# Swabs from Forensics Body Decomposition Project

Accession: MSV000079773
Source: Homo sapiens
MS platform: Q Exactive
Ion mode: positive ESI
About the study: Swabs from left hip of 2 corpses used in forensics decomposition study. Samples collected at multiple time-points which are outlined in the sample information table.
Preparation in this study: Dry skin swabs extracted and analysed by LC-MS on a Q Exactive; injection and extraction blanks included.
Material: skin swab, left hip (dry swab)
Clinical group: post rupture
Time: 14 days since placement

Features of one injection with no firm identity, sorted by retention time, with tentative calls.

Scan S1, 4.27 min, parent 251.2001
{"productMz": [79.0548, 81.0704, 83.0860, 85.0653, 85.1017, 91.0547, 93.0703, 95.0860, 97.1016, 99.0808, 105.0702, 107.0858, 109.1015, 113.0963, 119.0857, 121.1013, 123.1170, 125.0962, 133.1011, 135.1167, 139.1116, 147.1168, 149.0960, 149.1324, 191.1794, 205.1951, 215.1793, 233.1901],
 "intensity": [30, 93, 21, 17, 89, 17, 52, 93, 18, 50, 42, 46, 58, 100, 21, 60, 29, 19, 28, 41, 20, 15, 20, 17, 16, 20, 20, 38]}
Precursor loses H2O to 233.1901, 2 H2O to 215.1793, CH2O2 to 205.1951, C2H4O2 to 191.1794. By mass alone: 149.1324 C11H17+, 147.1168 C11H15+, 135.1167 C10H15+, 123.1170 C9H15+, 119.0857 C9H11+, 113.0963 C7H13O+, 109.1015 C8H13+, 107.0858 C8H11+, 105.0702 C8H9+, 99.0808 C6H11O+, 97.1016 C7H13+, 95.0860 C7H11+, 93.0703 C7H9+, 91.0547 C7H7+, 85.1017 C6H13+, 85.0653 C5H9O+, 83.0860 C6H11+, 81.0704 C6H9+, 79.0548 C6H7+. No confident formula. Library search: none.

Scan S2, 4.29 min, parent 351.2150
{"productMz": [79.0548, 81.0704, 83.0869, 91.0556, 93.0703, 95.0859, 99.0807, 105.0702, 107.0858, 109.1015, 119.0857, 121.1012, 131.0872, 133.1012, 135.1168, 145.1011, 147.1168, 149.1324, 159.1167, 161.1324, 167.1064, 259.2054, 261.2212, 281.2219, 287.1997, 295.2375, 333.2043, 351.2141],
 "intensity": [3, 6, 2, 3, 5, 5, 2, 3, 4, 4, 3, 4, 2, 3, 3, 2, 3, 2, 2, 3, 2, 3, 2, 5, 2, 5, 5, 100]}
Precursor loses CH2O2 + H2O to 287.1997. By mass alone: 161.1324 C12H17+, 159.1167 C12H15+, 149.1324 C11H17+, 147.1168 C11H15+, 145.1011 C11H13+, 135.1168 C10H15+, 119.0857 C9H11+, 109.1015 C8H13+, 107.0858 C8H11+, 105.0702 C8H9+, 99.0807 C6H11O+, 95.0859 C7H11+, 93.0703 C7H9+, 81.0704 C6H9+, 79.0548 C6H7+. No confident formula. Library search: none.

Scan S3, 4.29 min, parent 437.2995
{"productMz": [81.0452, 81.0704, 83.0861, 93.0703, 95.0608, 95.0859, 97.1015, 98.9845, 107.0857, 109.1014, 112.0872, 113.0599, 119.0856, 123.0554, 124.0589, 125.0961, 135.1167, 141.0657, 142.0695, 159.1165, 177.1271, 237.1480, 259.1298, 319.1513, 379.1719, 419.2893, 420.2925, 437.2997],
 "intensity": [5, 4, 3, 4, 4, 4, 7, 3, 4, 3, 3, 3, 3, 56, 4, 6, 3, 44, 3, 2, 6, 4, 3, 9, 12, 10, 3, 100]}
Likely formula C24H40N2O5 ([M+H]+, ion C24H41N2O5+).
Peaks:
  81.0452 C4H5N2+
  81.0704 C6H9+
  83.0861 C6H11+
  93.0703 C7H9+
  95.0608 C5H7N2+
  95.0859 C7H11+
  97.1015 C7H13+
  107.0857 C8H11+
  109.1014 C8H13+
  113.0599 C6H9O2+
  119.0856 C9H11+
  123.0554 C6H7N2O+
  125.0961 C8H13O+
  135.1167 C10H15+
  141.0657 C6H9N2O2+
  177.1271 C12H17O+
  237.1480 C14H21O3+
  259.1298 C11H19N2O5+
  419.2893 C24H39N2O4+
  437.2997 C24H41N2O5+ precursor

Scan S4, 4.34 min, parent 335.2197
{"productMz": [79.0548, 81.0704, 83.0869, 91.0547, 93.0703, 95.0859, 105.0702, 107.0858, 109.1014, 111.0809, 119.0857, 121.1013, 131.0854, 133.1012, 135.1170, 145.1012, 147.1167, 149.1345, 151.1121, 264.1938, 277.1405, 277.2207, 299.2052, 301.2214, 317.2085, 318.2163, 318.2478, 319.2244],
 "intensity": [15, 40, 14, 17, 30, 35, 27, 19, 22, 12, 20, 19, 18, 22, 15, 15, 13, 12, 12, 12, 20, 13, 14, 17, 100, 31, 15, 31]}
By mass alone: 151.1121 C10H15O+, 147.1167 C11H15+, 135.1170 C10H15+, 131.0854 C10H11+, 119.0857 C9H11+, 111.0809 C7H11O+, 109.1014 C8H13+, 107.0858 C8H11+, 105.0702 C8H9+, 95.0859 C7H11+, 93.0703 C7H9+, 91.0547 C7H7+, 81.0704 C6H9+, 79.0548 C6H7+. Formula candidates: C18H32NaO4+, score 0.12. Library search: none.

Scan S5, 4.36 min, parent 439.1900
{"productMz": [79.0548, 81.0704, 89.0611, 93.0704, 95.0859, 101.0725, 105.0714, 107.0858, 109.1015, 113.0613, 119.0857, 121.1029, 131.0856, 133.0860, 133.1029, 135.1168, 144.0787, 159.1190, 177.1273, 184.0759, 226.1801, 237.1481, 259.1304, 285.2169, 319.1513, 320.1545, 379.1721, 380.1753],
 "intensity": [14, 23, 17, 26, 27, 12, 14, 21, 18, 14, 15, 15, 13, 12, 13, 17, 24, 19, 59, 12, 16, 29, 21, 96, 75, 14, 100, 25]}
Precursor loses C2H4O2 to 379.1721. By mass alone: 135.1168 C10H15+, 131.0856 C10H11+, 119.0857 C9H11+, 109.1015 C8H13+, 107.0858 C8H11+, 95.0859 C7H11+, 93.0704 C7H9+, 81.0704 C6H9+, 79.0548 C6H7+. No confident formula. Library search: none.

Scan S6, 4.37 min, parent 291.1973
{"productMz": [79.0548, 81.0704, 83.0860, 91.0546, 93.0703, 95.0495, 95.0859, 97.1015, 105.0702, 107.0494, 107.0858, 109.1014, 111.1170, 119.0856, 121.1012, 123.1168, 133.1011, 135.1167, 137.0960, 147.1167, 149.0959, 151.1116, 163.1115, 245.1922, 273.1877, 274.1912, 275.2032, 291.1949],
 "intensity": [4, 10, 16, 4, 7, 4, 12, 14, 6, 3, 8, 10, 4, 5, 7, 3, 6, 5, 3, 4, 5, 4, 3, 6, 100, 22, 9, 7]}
Precursor loses H2O to 273.1877. By mass alone: 119.0856 C9H11+, 109.1014 C8H13+, 107.0858 C8H11+, 105.0702 C8H9+, 97.1015 C7H13+, 95.0859 C7H11+, 93.0703 C7H9+, 83.0860 C6H11+, 81.0704 C6H9+. Formula candidates: C15H31O3S+, score 0.20. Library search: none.

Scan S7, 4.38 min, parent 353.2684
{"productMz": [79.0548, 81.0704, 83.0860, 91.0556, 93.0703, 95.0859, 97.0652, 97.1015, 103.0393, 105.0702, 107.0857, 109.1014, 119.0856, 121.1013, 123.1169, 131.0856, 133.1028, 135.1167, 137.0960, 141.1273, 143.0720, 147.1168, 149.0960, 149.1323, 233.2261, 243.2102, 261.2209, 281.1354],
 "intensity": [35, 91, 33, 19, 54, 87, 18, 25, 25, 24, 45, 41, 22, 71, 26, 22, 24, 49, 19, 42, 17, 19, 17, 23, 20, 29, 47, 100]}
By mass alone: 149.1323 C11H17+, 147.1168 C11H15+, 135.1167 C10H15+, 131.0856 C10H11+, 123.1169 C9H15+, 119.0856 C9H11+, 109.1014 C8H13+, 107.0857 C8H11+, 105.0702 C8H9+, 103.0393 C4H7O3+, 97.1015 C7H13+, 97.0652 C6H9O+, 95.0859 C7H11+, 93.0703 C7H9+, 83.0860 C6H11+, 81.0704 C6H9+, 79.0548 C6H7+. No confident formula. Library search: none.

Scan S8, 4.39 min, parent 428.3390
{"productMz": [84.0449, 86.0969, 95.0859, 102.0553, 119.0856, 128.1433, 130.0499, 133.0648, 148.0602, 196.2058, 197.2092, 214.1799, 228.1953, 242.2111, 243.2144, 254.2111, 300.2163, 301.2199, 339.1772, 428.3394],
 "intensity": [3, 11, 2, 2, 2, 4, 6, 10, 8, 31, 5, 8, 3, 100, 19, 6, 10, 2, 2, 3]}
By mass alone: 130.0499 C5H8NO3+, 86.0969 C5H12N+. No confident formula. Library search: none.

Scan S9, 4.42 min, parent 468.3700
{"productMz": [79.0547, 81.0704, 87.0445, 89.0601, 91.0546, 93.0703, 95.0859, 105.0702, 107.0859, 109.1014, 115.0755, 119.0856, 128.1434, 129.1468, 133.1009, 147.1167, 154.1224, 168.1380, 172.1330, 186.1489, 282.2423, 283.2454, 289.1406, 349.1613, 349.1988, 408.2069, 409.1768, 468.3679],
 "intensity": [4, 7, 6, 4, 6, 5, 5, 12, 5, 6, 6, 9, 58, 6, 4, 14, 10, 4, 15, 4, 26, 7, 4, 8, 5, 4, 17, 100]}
By mass alone: 147.1167 C11H15+, 128.1434 C8H18N+, 119.0856 C9H11+, 109.1014 C8H13+, 107.0859 C8H11+, 105.0702 C8H9+, 95.0859 C7H11+, 93.0703 C7H9+, 91.0546 C7H7+, 89.0601 C4H9O2+, 87.0445 C4H7O2+, 81.0704 C6H9+, 79.0547 C6H7+. Formula candidates: C27H50NO5+, score 0.26. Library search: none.

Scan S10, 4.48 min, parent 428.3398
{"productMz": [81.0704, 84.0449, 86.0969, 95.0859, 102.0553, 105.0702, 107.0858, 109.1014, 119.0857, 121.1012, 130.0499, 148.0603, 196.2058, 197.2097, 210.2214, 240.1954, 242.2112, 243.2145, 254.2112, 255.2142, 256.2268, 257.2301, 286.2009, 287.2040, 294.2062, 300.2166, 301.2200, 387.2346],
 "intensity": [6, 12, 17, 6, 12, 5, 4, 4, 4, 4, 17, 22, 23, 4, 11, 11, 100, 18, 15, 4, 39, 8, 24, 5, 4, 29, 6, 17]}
By mass alone: 130.0499 C5H8NO3+, 102.0553 C4H8NO2+, 95.0859 C7H11+, 86.0969 C5H12N+, 84.0449 C4H6NO+, 81.0704 C6H9+. No confident formula. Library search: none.

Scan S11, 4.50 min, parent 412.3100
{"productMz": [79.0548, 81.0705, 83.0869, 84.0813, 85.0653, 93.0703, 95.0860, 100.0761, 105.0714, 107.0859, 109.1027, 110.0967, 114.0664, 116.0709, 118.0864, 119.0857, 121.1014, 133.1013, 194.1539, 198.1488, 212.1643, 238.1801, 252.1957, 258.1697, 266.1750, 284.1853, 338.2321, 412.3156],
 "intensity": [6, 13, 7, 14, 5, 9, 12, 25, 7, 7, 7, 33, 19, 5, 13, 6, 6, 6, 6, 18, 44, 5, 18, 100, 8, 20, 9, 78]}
By mass alone: 119.0857 C9H11+, 118.0864 C5H12NO2+, 116.0709 C5H10NO2+, 114.0664 C4H8N3O+, 110.0967 C7H12N+, 107.0859 C8H11+, 100.0761 C5H10NO+, 95.0860 C7H11+, 93.0703 C7H9+, 85.0653 C5H9O+, 84.0813 C5H10N+, 81.0705 C6H9+, 79.0548 C6H7+. No confident formula. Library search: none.

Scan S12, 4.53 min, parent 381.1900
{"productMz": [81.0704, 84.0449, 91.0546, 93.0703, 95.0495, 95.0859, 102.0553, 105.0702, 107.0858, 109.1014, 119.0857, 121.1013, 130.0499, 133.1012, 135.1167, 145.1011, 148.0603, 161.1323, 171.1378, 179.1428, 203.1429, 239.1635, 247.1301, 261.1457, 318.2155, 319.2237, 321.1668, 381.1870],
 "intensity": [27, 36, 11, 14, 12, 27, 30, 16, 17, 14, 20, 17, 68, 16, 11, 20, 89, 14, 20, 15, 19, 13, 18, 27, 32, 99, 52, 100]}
Likely formula C18H30O7 ([M+Na]+, ion C18H30NaO7+). This scan alone may not settle the call.
Peaks:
  81.0704 C6H9+
  91.0546 C7H7+
  93.0703 C7H9+
  95.0495 C6H7O+
  95.0859 C7H11+
  105.0702 C8H9+
  107.0858 C8H11+
  109.1014 C8H13+
  119.0857 C9H11+
  135.1167 C10H15+
  145.1011 C11H13+
  161.1323 C12H17+
  171.1378 C10H19O2+
  179.1428 C12H19O+
  203.1429 C14H19O+
  247.1301 C13H20NaO3+
  261.1457 C14H22NaO3+
  321.1668 C16H26NaO5+
  381.1870 C18H30NaO7+ precursor

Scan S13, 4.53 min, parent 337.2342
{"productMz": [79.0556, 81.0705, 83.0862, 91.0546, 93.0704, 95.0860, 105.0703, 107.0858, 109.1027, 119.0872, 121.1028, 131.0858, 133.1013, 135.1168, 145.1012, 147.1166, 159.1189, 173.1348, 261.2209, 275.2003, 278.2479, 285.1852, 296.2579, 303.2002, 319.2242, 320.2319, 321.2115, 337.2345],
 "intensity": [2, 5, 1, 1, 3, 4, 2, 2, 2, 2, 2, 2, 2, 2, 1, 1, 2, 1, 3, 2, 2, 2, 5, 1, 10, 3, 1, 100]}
A weak lead: FA 18:1;O2, C18H34O4, [M+Na]+.
Peaks:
  81.0705 C6H9+
  83.0862 C6H11+
  91.0546 C7H7+
  93.0704 C7H9+
  95.0860 C7H11+
  105.0703 C8H9+
  107.0858 C8H11+
  131.0858 C10H11+
  135.1168 C10H15+
  145.1012 C11H13+
  147.1166 C11H15+
  319.2242 C18H32NaO3+
  337.2345 C18H34NaO4+ precursor

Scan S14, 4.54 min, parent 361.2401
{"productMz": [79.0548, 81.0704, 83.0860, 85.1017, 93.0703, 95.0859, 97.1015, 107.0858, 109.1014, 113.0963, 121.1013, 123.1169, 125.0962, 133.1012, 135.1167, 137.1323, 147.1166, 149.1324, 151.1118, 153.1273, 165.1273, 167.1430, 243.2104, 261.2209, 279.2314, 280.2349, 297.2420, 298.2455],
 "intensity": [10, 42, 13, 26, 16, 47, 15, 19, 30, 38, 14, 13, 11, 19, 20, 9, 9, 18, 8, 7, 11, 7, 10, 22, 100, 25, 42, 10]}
By mass alone: 149.1324 C11H17+, 147.1166 C11H15+, 137.1323 C10H17+, 135.1167 C10H15+, 123.1169 C9H15+, 109.1014 C8H13+, 107.0858 C8H11+, 97.1015 C7H13+, 95.0859 C7H11+, 93.0703 C7H9+, 85.1017 C6H13+, 83.0860 C6H11+, 81.0704 C6H9+, 79.0548 C6H7+. Formula candidates: C19H37O4S+, score 0.45. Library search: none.

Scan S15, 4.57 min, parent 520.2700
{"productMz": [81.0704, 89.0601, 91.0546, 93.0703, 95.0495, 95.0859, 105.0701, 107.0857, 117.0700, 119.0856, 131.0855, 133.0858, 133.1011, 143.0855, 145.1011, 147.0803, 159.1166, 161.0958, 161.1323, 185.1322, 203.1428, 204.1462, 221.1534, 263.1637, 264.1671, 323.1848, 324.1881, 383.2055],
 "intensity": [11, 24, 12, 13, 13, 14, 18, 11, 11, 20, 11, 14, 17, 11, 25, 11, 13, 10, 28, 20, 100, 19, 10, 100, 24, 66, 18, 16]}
By mass alone: 161.1323 C12H17+, 159.1166 C12H15+, 145.1011 C11H13+, 143.0855 C11H11+, 131.0855 C10H11+, 119.0856 C9H11+, 117.0700 C9H9+, 107.0857 C8H11+, 105.0701 C8H9+, 95.0859 C7H11+, 95.0495 C6H7O+, 93.0703 C7H9+, 91.0546 C7H7+, 89.0601 C4H9O2+, 81.0704 C6H9+. No confident formula. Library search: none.

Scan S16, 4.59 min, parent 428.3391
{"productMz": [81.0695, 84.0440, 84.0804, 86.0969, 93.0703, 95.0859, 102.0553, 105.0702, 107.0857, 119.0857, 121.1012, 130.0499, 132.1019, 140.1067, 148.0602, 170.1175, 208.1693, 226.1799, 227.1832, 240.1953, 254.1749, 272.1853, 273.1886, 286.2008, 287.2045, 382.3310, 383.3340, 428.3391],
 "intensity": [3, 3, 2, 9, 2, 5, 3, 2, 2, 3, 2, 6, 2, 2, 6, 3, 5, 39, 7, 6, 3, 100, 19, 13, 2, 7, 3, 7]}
Likely formula C24H45NO5 ([M+H]+, ion C24H46NO5+).
Peaks:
  86.0969 C5H12N+
  95.0859 C7H11+
  130.0499 C5H8NO3+
  148.0602 C5H10NO4+
  208.1693 C13H22NO+
  226.1799 C13H24NO2+
  240.1953 C14H26NO2+
  272.1853 C14H26NO4+
  286.2008 C15H28NO4+
  382.3310 C23H44NO3+
  428.3391 C24H46NO5+ precursor

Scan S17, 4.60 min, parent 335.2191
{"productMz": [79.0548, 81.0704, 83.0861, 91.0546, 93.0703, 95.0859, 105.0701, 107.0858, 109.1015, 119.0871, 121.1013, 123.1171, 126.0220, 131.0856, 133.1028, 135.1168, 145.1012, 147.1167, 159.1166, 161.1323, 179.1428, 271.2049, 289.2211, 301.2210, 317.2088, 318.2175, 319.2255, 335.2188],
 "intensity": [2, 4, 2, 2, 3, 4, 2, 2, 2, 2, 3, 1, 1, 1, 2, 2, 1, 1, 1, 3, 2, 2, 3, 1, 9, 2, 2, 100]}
Likely formula C18H32O4 ([M+Na]+, ion C18H32NaO4+). This scan alone may not settle the call.
Peaks:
  79.0548 C6H7+
  81.0704 C6H9+
  83.0861 C6H11+
  91.0546 C7H7+
  93.0703 C7H9+
  95.0859 C7H11+
  105.0701 C8H9+
  107.0858 C8H11+
  109.1015 C8H13+
  123.1171 C9H15+
  131.0856 C10H11+
  135.1168 C10H15+
  145.1012 C11H13+
  147.1167 C11H15+
  159.1166 C12H15+
  161.1323 C12H17+
  179.1428 C12H19O+
  271.2049 C17H28NaO+
  317.2088 C18H30NaO3+
  335.2188 C18H32NaO4+ precursor

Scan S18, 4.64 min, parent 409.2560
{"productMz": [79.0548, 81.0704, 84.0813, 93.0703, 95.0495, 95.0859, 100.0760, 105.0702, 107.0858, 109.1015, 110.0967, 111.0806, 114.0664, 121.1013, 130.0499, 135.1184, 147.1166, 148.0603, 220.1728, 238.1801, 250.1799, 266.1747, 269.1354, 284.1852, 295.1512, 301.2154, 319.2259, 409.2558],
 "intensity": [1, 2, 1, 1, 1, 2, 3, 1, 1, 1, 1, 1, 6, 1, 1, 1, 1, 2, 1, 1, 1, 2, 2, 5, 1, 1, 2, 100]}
By mass alone: 147.1166 C11H15+, 130.0499 C5H8NO3+, 114.0664 C4H8N3O+, 110.0967 C7H12N+, 109.1015 C8H13+, 107.0858 C8H11+, 105.0702 C8H9+, 100.0760 C5H10NO+, 95.0859 C7H11+, 95.0495 C6H7O+, 93.0703 C7H9+, 84.0813 C5H10N+, 81.0704 C6H9+, 79.0548 C6H7+. No confident formula. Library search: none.

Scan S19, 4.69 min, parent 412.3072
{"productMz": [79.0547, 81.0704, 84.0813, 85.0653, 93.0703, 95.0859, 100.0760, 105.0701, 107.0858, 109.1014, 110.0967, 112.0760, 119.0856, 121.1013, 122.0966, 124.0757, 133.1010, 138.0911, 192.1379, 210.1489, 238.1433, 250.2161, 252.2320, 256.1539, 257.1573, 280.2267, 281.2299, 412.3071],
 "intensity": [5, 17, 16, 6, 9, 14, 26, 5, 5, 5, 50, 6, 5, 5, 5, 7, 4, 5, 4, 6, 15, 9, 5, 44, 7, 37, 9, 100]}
Formula candidates: C23H42NO5+, score 0.76. The first would be C23H41NO5 as [M+H]+. Assuming C23H42NO5+: peaks explained: 280.2267 C17H30NO2+, 256.1539 C13H22NO4+, 252.2320 C16H30NO+, 250.2161 C16H28NO+, 238.1433 C13H20NO3+, 210.1489 C12H20NO2+, 192.1379 C12H18NO+, 138.0911 C8H12NO+, 124.0757 C7H10NO+, 122.0966 C8H12N+, 119.0856 C9H11+, 112.0760 C6H10NO+, 110.0967 C7H12N+, 109.1014 C8H13+, 107.0858 C8H11+, 105.0701 C8H9+, 100.0760 C5H10NO+, 95.0859 C7H11+, 93.0703 C7H9+, 85.0653 C5H9O+, 84.0813 C5H10N+, 81.0704 C6H9+, 79.0547 C6H7+. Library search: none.
